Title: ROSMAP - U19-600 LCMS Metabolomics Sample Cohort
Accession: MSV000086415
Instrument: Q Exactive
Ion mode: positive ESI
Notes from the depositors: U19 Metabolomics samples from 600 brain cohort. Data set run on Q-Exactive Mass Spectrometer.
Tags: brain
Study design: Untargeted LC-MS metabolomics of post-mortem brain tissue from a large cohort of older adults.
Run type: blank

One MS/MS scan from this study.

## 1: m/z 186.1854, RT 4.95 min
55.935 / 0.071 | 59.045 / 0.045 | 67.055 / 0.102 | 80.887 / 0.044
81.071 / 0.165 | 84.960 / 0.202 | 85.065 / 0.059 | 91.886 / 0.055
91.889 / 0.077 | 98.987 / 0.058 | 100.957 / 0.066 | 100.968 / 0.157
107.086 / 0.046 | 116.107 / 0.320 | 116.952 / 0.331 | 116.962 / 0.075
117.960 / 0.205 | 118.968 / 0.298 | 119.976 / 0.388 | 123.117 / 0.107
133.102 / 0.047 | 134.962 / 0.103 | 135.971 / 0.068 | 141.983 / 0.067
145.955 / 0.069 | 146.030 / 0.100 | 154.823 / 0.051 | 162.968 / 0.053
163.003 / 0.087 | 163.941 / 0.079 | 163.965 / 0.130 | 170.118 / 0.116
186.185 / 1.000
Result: Tentative composition C11H24NO+. Some main peaks are unassigned, so the spectrum may be mixed.
